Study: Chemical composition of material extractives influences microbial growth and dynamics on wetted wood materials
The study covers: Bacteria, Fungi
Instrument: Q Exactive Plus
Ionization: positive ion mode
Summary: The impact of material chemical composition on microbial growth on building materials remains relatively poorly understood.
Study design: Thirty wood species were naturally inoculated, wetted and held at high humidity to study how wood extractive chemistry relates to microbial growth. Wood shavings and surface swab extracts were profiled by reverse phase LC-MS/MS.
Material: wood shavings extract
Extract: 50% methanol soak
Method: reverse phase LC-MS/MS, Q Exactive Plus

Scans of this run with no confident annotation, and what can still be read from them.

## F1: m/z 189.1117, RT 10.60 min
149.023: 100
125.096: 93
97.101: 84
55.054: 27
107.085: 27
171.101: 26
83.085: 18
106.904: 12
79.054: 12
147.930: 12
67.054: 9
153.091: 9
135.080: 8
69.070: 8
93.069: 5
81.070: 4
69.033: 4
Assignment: Composition C9H17O4+; not identified further. (p = 1.00).
Fragment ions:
  55.054 C4H7+
  67.054 C5H7+
  69.033 C4H5O+
  69.070 C5H9+
  79.054 C6H7+
  81.070 C6H9+
  83.085 C6H11+
  93.069 C7H9+ (loss of C2H8O4)
  97.101 C7H13+ (loss of C2H4O4)
  107.085 C8H11+ (loss of CH6O4)
  125.096 C8H13O+ (loss of CH2O2 + H2O)
  135.080 C9H11O+ (loss of 3 H2O)
  153.091 C9H13O2+ (loss of 2 H2O)
  171.101 C9H15O3+ (loss of H2O)

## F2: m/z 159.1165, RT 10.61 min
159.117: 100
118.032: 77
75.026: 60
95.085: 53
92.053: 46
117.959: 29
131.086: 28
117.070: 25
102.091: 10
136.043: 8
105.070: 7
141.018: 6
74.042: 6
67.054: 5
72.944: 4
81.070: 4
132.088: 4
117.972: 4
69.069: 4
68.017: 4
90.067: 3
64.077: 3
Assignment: Best ion formula, uncertain: C12H15+. May be an in-source fragment.

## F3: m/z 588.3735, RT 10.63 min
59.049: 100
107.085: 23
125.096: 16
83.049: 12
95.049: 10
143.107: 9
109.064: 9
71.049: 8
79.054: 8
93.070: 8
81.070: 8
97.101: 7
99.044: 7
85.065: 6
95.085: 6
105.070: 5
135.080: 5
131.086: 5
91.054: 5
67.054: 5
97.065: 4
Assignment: Ion C30H54NO10+, likely [M+NH4]+ of C30H50O10; structure open. (p = 0.84).
Fragment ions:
  59.049 C3H7O+
  67.054 C5H7+
  71.049 C4H7O+
  79.054 C6H7+
  81.070 C6H9+
  83.049 C5H7O+
  85.065 C5H9O+
  91.054 C7H7+
  93.070 C7H9+
  95.049 C6H7O+
  95.085 C7H11+
  97.065 C6H9O+
  97.101 C7H13+
  99.044 C5H7O2+
  105.070 C8H9+
  107.085 C8H11+
  109.064 C7H9O+
  125.096 C8H13O+
  131.086 C10H11+
  135.080 C9H11O+
  143.107 C8H15O2+

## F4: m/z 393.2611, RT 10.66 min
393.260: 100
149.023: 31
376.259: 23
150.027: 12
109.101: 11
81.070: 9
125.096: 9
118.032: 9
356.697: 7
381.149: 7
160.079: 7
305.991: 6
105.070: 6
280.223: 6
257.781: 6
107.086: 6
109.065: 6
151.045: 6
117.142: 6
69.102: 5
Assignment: Fragments with one fitting formula: 125.096 C8H13O+, 109.101 C8H13+, 109.065 C7H9O+, 107.086 C8H11+, 105.070 C8H9+, 81.070 C6H9+.

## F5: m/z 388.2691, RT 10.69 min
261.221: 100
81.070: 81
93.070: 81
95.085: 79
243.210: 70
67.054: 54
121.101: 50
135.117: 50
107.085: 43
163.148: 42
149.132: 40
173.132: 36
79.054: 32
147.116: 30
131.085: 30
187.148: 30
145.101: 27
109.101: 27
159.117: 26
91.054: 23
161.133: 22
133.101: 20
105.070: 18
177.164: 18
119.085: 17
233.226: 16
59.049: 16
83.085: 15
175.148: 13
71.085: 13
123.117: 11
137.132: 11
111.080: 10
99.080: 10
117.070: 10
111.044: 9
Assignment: Best ion formula, uncertain: C20H38NO6+. This scan alone may not settle the call. (p = 0.82).
Fragment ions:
  59.049 C3H7O+
  67.054 C5H7+
  71.085 C5H11+
  79.054 C6H7+
  81.070 C6H9+
  83.085 C6H11+
  91.054 C7H7+
  93.070 C7H9+
  95.085 C7H11+
  99.080 C6H11O+
  105.070 C8H9+
  107.085 C8H11+
  109.101 C8H13+
  111.044 C6H7O2+
  111.080 C7H11O+
  117.070 C9H9+
  119.085 C9H11+
  121.101 C9H13+
  123.117 C9H15+
  131.085 C10H11+
  133.101 C10H13+
  135.117 C10H15+
  137.132 C10H17+
  145.101 C11H13+
  147.116 C11H15+
  149.132 C11H17+
  159.117 C12H15+
  161.133 C12H17+
  163.148 C12H19+
  173.132 C13H17+
  175.148 C13H19+
  177.164 C13H21+
  187.148 C14H19+
  233.226 C17H29+
  243.210 C18H27+
  261.221 C18H29O+
Ranked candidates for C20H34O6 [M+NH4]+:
  19-hydroxyprostaglandin H1, CC(O)CCCC(O)C=CC1C2CC(OO2)C1CCCCCCC(=O)O (0.10)
  prostaglandin G1, CCCCCC(C=CC1C2CC(OO2)C1CCCCCCC(=O)O)OO (0.03)
  other (0.87)

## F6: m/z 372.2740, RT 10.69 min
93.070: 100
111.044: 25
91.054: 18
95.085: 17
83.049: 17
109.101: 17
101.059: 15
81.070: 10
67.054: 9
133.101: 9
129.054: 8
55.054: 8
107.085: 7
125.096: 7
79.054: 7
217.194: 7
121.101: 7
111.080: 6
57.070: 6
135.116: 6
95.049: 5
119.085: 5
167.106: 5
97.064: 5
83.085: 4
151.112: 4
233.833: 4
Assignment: Best ion formula, uncertain: C20H38NO5+. The call may need more than this one scan. (p = 0.66).
Fragment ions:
  55.054 C4H7+
  57.070 C4H9+
  67.054 C5H7+
  79.054 C6H7+
  81.070 C6H9+
  83.049 C5H7O+
  83.085 C6H11+
  91.054 C7H7+
  93.070 C7H9+
  95.049 C6H7O+
  95.085 C7H11+
  97.064 C6H9O+
  101.059 C5H9O2+
  107.085 C8H11+
  109.101 C8H13+
  111.044 C6H7O2+
  111.080 C7H11O+
  119.085 C9H11+
  121.101 C9H13+
  125.096 C8H13O+
  129.054 C6H9O3+
  133.101 C10H13+
  135.116 C10H15+
  151.112 C10H15O+
  167.106 C10H15O2+

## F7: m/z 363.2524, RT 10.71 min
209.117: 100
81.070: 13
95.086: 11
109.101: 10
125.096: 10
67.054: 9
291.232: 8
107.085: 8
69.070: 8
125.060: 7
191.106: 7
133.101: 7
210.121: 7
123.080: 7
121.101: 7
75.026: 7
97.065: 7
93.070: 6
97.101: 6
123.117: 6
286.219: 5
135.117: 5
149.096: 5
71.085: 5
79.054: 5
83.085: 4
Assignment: Best ion formula, uncertain: C22H35O4+. The call may need more than this one scan. (p = 0.66).
Fragment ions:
  67.054 C5H7+
  69.070 C5H9+
  71.085 C5H11+
  79.054 C6H7+
  81.070 C6H9+
  83.085 C6H11+
  93.070 C7H9+
  95.086 C7H11+
  97.065 C6H9O+
  97.101 C7H13+
  107.085 C8H11+
  109.101 C8H13+
  121.101 C9H13+
  123.080 C8H11O+
  123.117 C9H15+
  125.060 C7H9O2+
  125.096 C8H13O+
  133.101 C10H13+
  135.117 C10H15+
  149.096 C10H13O+
  191.106 C12H15O2+
  209.117 C12H17O3+
  291.232 C19H31O2+ (loss of C3H4O2)

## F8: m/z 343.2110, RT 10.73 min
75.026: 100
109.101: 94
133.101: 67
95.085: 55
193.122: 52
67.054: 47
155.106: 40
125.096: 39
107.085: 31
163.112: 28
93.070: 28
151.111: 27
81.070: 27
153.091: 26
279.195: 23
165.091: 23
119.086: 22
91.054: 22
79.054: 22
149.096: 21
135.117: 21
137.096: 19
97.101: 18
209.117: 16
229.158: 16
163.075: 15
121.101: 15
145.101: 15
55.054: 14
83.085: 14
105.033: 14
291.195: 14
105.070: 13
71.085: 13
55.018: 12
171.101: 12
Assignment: Ion C18H31O6+, likely [M+H]+ of C18H30O6; structure open. (p = 0.84).
Fragment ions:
  55.018 C3H3O+
  55.054 C4H7+
  67.054 C5H7+
  71.085 C5H11+
  79.054 C6H7+
  81.070 C6H9+
  83.085 C6H11+
  91.054 C7H7+
  93.070 C7H9+
  95.085 C7H11+
  97.101 C7H13+
  105.033 C7H5O+
  105.070 C8H9+
  107.085 C8H11+
  109.101 C8H13+
  119.086 C9H11+
  121.101 C9H13+
  125.096 C8H13O+
  133.101 C10H13+
  135.117 C10H15+
  137.096 C9H13O+
  145.101 C11H13+
  149.096 C10H13O+
  151.111 C10H15O+
  153.091 C9H13O2+
  155.106 C9H15O2+
  163.075 C10H11O2+
  163.112 C11H15O+
  165.091 C10H13O2+
  171.101 C9H15O3+
  193.122 C12H17O2+
  209.117 C12H17O3+
  229.158 C16H21O+
  279.195 C17H27O3+ (loss of CH2O2 + H2O)

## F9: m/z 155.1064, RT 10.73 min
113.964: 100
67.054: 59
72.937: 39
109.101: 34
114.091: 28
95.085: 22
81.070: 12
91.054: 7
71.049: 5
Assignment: Ion C9H15O2+, likely [M+H]+ of C9H14O2; structure open. Some main peaks are unassigned, so the spectrum may be mixed.

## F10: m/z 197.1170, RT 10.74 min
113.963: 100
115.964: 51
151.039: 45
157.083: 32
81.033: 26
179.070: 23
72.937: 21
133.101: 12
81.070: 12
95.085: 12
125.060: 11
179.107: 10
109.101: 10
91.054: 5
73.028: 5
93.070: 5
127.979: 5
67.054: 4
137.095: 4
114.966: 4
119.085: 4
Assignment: Composition C11H17O3+; not identified further. Some main peaks are unassigned, so the spectrum may be mixed.

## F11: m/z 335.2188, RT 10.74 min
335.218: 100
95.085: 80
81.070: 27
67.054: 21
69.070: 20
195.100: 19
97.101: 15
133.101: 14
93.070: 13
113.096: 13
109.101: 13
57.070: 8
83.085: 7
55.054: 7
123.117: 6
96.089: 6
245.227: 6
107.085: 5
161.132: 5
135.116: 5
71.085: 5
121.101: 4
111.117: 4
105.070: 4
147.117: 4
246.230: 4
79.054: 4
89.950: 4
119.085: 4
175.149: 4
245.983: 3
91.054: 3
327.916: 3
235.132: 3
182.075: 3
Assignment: Ion C18H32NaO4+, likely [M+Na]+ of C18H32O4; structure open. (p = 0.72).
Fragment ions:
  55.054 C4H7+
  57.070 C4H9+
  67.054 C5H7+
  69.070 C5H9+
  71.085 C5H11+
  79.054 C6H7+
  81.070 C6H9+
  83.085 C6H11+
  91.054 C7H7+
  93.070 C7H9+
  95.085 C7H11+
  97.101 C7H13+
  105.070 C8H9+
  107.085 C8H11+
  109.101 C8H13+
  111.117 C8H15+
  113.096 C7H13O+
  119.085 C9H11+
  121.101 C9H13+
  123.117 C9H15+
  133.101 C10H13+
  135.116 C10H15+
  147.117 C11H15+
  161.132 C12H17+
  175.149 C13H19+
  195.100 C9H16NaO3+
  335.218 precursor

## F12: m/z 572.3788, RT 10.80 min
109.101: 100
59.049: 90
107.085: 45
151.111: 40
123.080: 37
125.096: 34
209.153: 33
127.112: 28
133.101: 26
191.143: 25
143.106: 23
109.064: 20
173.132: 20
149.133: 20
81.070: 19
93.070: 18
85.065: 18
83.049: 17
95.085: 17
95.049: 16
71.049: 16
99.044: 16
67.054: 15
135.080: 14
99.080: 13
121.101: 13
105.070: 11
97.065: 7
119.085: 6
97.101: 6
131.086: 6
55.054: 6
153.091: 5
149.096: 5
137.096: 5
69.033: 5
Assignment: Tentative formulas, best first: C30H54NO9+, score 0.78. Assuming C30H54NO9+: fragment formulas: 209.153 C13H21O2+, 191.143 C13H19O+, 173.132 C13H17+, 153.091 C9H13O2+, 151.111 C10H15O+, 149.133 C11H17+, 149.096 C10H13O+, 143.106 C8H15O2+, 137.096 C9H13O+, 135.080 C9H11O+, 133.101 C10H13+, 131.086 C10H11+, 127.112 C8H15O+, 125.096 C8H13O+, 123.080 C8H11O+, 121.101 C9H13+, 119.085 C9H11+, 109.101 C8H13+, 109.064 C7H9O+, 107.085 C8H11+, 105.070 C8H9+, 99.080 C6H11O+, 99.044 C5H7O2+, 97.101 C7H13+, 97.065 C6H9O+, 95.085 C7H11+, 95.049 C6H7O+, 93.070 C7H9+, 85.065 C5H9O+, 83.049 C5H7O+, 81.070 C6H9+, 71.049 C4H7O+, 69.033 C4H5O+, 67.054 C5H7+, 59.049 C3H7O+, 55.054 C4H7+.

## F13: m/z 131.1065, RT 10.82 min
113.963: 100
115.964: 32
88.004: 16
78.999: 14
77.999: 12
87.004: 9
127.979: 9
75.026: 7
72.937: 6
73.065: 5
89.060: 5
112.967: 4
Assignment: Best ion formula, uncertain: C7H15O2+. The call may need more than this one scan. Some main peaks are unassigned, so the spectrum may be mixed.

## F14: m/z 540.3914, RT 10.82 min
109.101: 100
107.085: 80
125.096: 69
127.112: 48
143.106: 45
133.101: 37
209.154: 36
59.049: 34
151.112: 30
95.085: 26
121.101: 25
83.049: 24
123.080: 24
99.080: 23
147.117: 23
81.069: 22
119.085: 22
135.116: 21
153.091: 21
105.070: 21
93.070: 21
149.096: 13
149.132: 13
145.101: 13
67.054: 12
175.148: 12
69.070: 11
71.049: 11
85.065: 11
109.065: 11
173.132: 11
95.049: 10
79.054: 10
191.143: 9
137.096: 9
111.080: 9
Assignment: Best ion formula, uncertain: C30H54NO7+. The call may need more than this one scan. (p = 0.63).
Fragment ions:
  59.049 C3H7O+
  67.054 C5H7+
  69.070 C5H9+
  71.049 C4H7O+
  79.054 C6H7+
  81.069 C6H9+
  83.049 C5H7O+
  85.065 C5H9O+
  93.070 C7H9+
  95.049 C6H7O+
  95.085 C7H11+
  99.080 C6H11O+
  105.070 C8H9+
  107.085 C8H11+
  109.065 C7H9O+
  109.101 C8H13+
  111.080 C7H11O+
  119.085 C9H11+
  121.101 C9H13+
  123.080 C8H11O+
  125.096 C8H13O+
  127.112 C8H15O+
  133.101 C10H13+
  135.116 C10H15+
  137.096 C9H13O+
  143.106 C8H15O2+
  145.101 C11H13+
  147.117 C11H15+
  149.096 C10H13O+
  149.132 C11H17+
  151.112 C10H15O+
  153.091 C9H13O2+
  173.132 C13H17+
  175.148 C13H19+
  191.143 C13H19O+
  209.154 C13H21O2+

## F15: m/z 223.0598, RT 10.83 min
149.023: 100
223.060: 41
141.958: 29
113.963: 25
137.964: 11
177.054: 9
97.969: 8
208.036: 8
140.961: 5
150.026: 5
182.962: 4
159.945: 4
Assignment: Ion C11H11O5+, likely [M+H]+ of C11H10O5; structure open. (p = 0.77).
Fragment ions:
  149.023 C8H5O3+ (loss of C3H6O2)
  177.054 C10H9O3+ (loss of CH2O2)
  223.060 precursor
Ranked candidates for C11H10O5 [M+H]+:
  ethyl 2-(1,3-benzodioxol-5-yl)-2-oxoacetate, CCOC(=O)C(=O)c1ccc2c(c1)OCO2 (0.08)
  2-(2-oxopropoxycarbonyl)benzoic acid, CC(=O)COC(=O)c1ccccc1C(=O)O (0.07)
  2-(oxiran-2-ylmethoxycarbonyl)benzoic acid, O=C(O)c1ccccc1C(=O)OCC1CO1 (0.04)
  other (0.81)

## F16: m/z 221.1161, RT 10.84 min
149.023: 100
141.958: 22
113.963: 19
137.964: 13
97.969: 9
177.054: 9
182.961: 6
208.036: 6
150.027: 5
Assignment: Best ion formula, uncertain: C13H17O3+. (p = 0.55).
Fragment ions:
  149.023 C8H5O3+ (loss of C5H12)
  177.054 C10H9O3+ (loss of C3H8)
